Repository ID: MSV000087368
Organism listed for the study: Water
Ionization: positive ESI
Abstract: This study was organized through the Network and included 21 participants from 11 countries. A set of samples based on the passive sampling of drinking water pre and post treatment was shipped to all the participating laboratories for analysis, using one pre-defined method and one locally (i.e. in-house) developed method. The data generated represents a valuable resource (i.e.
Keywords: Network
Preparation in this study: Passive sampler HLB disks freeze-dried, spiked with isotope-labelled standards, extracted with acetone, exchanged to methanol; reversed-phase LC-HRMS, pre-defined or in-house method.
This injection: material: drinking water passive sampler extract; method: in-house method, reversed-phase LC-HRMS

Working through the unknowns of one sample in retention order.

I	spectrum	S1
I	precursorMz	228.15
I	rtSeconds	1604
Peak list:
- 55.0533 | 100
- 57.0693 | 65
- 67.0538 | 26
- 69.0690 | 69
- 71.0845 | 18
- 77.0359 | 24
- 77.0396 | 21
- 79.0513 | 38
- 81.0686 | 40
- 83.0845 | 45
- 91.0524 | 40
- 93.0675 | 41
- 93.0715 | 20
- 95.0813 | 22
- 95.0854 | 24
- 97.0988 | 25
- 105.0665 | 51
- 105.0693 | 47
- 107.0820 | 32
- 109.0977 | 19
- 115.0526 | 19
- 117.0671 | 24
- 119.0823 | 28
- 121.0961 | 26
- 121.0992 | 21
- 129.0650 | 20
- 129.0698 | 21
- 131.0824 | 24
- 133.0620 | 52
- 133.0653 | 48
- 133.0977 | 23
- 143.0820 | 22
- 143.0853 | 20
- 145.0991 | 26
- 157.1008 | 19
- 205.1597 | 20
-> By mass alone: 143.0853 C11H11+, 129.0698 C10H9+, 107.0820 C3H11N2O2+, 95.0854 C7H11+. No formula scored well. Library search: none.

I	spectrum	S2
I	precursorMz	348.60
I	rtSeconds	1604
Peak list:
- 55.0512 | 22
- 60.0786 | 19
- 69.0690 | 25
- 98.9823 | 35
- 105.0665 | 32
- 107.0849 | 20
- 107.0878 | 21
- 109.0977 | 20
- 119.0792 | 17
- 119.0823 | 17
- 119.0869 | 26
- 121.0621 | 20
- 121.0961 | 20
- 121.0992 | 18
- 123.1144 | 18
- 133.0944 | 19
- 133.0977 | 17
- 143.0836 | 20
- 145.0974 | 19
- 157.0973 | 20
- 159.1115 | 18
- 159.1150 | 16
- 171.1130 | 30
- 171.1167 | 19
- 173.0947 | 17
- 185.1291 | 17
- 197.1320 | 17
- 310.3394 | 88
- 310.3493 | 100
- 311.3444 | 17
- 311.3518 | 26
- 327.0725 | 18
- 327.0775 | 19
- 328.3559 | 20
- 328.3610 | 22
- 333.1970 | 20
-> No formula scored well. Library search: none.

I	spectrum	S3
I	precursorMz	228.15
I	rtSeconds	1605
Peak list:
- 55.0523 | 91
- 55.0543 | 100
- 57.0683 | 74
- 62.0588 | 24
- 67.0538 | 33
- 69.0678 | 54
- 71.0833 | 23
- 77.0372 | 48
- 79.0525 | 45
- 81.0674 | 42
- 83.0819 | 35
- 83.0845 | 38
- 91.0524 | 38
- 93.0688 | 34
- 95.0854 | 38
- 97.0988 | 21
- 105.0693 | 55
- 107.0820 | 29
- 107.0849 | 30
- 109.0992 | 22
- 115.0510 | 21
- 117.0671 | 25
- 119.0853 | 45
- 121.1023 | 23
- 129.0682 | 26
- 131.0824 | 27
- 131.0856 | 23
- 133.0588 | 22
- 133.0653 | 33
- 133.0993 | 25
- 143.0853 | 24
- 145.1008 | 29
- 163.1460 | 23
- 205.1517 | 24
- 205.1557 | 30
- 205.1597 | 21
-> By mass alone: 143.0853 C11H11+, 131.0856 C10H11+, 119.0853 C9H11+, 107.0820 C3H11N2O2+, 95.0854 C7H11+, 55.0543 C4H7+. No formula scored well. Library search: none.

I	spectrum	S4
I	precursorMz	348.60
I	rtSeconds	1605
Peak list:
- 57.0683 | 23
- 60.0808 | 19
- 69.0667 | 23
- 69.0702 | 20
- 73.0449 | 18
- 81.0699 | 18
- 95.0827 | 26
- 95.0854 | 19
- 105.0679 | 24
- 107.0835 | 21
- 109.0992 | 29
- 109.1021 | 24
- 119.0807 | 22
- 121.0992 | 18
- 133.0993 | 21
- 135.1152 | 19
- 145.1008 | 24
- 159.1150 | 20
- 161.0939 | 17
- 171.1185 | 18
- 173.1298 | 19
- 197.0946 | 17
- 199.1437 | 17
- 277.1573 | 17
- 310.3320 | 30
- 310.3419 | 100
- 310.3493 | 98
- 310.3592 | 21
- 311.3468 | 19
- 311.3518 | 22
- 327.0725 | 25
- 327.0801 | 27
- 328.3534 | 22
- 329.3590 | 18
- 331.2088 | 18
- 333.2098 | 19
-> By mass alone: 95.0854 C7H11+, 81.0699 C6H9+, 69.0702 C5H9+, 60.0808 C3H10N+. No formula scored well. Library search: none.

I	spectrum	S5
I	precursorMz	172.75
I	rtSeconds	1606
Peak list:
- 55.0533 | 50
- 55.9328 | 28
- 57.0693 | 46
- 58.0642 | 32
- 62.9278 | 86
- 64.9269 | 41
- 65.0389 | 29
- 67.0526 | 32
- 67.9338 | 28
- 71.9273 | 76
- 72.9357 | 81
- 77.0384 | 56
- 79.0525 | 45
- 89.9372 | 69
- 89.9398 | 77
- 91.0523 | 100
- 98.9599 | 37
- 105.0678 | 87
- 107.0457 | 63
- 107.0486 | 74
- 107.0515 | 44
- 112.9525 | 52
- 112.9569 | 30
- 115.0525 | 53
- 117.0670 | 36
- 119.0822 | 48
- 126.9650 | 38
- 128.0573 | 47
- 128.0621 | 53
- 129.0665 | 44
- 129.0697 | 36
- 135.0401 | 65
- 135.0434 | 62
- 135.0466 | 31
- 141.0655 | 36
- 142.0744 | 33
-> No formula scored well. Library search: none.

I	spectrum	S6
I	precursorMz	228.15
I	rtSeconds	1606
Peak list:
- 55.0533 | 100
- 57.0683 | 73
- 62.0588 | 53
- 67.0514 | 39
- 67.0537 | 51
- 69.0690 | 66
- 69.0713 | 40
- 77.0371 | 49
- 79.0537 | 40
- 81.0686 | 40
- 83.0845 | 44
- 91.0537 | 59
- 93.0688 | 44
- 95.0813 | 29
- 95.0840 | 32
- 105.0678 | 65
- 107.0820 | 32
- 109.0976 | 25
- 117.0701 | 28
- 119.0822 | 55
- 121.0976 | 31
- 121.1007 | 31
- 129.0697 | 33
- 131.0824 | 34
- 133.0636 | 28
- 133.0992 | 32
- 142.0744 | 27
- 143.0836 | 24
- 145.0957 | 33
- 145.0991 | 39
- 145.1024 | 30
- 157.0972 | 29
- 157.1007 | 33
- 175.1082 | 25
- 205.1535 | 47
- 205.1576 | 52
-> By mass alone: 129.0697 C10H9+, 121.0976 C4H13N2O2+, 117.0701 C9H9+, 107.0820 C3H11N2O2+. No formula scored well. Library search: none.

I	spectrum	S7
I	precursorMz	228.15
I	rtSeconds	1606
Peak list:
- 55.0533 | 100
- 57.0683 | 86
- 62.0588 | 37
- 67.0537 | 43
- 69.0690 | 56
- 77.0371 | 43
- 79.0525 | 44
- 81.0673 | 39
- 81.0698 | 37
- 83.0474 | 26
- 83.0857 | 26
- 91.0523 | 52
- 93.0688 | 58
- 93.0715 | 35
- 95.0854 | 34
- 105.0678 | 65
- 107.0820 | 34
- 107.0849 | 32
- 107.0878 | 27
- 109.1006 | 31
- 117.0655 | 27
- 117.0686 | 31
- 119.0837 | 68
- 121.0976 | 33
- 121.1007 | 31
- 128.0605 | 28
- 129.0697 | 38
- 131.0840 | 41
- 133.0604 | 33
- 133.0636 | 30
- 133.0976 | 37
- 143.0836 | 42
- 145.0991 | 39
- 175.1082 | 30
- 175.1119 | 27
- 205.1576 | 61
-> By mass alone: 129.0697 C10H9+, 121.0976 C4H13N2O2+, 107.0820 C3H11N2O2+, 95.0854 C7H11+, 83.0857 C6H11+, 81.0698 C6H9+. No formula scored well. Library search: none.

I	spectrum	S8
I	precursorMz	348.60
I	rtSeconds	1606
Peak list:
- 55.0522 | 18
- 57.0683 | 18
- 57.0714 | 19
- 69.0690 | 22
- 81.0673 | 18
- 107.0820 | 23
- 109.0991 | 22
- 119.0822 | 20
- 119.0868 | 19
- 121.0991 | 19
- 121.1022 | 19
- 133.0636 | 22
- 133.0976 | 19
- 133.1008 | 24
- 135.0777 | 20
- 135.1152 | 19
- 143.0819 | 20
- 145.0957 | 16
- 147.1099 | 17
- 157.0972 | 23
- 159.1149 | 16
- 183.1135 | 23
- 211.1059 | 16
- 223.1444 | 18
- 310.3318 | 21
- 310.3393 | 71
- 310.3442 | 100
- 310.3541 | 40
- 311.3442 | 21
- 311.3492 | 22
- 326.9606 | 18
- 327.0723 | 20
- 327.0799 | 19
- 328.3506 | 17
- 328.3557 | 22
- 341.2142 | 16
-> By mass alone: 143.0819 C6H11N2O2+, 107.0820 C3H11N2O2+. No formula scored well. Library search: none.

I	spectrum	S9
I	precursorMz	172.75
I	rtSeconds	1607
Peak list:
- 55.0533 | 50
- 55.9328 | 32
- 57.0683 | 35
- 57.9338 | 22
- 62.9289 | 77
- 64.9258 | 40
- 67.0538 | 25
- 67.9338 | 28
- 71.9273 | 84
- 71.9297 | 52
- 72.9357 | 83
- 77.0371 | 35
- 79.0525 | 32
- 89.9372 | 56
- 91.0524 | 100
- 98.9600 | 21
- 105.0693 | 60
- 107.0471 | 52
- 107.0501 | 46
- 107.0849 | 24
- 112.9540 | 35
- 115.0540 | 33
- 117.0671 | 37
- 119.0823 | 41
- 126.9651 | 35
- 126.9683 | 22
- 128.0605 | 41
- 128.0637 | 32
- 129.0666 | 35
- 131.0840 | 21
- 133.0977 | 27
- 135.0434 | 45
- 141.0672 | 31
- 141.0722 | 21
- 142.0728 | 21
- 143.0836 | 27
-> No formula scored well. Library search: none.

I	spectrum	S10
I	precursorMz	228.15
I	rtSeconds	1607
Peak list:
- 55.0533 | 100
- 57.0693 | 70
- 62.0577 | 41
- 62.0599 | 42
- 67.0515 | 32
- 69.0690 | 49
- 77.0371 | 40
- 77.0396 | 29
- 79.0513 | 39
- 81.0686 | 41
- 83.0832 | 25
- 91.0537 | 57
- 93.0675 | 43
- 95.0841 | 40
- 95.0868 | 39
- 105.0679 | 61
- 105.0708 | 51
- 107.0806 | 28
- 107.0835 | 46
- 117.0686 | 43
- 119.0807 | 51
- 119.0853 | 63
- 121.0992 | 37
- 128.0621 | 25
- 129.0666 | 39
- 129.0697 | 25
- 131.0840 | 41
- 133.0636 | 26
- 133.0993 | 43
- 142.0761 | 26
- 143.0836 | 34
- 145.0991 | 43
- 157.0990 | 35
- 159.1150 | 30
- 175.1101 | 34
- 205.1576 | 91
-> By mass alone: 129.0697 C10H9+, 119.0853 C9H11+. No formula scored well. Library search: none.

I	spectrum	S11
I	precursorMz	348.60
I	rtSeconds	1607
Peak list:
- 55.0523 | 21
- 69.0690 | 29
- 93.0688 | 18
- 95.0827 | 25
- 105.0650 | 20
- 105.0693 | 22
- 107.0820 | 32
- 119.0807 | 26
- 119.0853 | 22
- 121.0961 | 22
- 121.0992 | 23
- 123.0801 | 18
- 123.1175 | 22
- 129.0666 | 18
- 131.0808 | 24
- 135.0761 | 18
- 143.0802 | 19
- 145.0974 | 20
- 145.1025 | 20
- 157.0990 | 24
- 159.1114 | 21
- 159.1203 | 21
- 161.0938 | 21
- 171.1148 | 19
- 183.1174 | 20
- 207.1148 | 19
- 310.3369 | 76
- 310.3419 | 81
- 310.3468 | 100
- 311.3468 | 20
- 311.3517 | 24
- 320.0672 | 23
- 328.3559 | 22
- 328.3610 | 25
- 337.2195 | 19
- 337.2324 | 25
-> By mass alone: 123.0801 C8H11O+, 119.0853 C9H11+, 107.0820 C3H11N2O2+. No formula scored well. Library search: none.

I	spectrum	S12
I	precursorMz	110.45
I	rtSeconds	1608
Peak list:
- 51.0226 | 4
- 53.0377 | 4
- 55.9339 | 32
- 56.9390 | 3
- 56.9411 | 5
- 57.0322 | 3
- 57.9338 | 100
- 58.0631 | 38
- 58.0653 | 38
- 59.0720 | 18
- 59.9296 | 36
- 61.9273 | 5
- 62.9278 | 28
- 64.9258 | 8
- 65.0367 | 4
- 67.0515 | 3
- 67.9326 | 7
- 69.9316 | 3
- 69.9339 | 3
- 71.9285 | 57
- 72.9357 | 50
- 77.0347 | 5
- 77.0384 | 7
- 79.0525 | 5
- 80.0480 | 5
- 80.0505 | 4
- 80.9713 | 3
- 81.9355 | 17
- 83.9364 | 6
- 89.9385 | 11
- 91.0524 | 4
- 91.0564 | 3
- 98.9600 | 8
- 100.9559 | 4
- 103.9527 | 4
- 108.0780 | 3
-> No formula scored well. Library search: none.

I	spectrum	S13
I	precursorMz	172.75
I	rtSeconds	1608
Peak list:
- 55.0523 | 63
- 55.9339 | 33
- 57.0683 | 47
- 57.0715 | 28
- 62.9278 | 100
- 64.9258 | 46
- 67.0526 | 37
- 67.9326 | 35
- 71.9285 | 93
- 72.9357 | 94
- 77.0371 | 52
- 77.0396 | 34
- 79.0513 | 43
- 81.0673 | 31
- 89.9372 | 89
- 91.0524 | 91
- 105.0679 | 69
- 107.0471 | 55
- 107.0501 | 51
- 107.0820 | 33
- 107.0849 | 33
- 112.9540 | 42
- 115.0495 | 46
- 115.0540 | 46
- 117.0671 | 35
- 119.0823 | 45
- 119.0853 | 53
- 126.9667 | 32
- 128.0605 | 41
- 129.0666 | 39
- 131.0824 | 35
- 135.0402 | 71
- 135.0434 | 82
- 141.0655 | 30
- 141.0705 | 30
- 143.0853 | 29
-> No formula scored well. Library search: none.

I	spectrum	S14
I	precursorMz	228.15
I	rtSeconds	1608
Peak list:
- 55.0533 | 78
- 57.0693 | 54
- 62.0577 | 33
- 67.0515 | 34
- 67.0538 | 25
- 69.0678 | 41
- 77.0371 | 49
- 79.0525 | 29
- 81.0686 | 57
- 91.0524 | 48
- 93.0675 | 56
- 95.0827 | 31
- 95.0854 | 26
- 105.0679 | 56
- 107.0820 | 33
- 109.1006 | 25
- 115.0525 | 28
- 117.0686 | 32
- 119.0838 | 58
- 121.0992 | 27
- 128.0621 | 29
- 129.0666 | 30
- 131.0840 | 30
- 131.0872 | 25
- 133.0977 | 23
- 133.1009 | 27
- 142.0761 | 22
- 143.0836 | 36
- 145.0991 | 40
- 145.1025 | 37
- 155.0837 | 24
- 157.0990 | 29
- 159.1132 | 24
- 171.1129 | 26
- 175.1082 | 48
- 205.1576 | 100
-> By mass alone: 107.0820 C3H11N2O2+, 95.0854 C7H11+. No formula scored well. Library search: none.

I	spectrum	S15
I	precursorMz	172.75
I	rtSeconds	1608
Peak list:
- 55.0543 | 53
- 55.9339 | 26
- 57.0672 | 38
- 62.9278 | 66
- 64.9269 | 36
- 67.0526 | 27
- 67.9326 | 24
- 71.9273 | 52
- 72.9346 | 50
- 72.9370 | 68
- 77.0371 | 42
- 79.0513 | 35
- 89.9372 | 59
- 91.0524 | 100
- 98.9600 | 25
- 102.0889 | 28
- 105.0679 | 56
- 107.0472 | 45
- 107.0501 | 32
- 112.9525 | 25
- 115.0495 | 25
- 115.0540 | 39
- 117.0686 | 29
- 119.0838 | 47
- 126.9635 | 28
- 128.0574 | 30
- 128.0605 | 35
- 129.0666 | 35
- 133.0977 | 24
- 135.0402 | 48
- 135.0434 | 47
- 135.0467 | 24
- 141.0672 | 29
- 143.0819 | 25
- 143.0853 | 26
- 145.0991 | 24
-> No formula scored well. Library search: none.

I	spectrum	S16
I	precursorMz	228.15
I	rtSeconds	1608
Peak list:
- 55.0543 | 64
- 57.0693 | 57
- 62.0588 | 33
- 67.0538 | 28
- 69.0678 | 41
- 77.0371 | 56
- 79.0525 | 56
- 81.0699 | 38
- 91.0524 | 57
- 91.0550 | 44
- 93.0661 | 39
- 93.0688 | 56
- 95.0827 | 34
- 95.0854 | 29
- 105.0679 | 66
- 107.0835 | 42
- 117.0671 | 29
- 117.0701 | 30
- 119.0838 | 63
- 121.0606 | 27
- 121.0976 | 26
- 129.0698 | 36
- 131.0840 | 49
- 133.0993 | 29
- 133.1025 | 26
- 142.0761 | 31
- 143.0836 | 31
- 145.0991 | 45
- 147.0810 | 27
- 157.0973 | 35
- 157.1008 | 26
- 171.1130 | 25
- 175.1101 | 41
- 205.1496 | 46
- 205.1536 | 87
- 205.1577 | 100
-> By mass alone: 129.0698 C10H9+, 121.0976 C4H13N2O2+, 117.0701 C9H9+, 95.0854 C7H11+, 81.0699 C6H9+, 55.0543 C4H7+. No formula scored well. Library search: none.
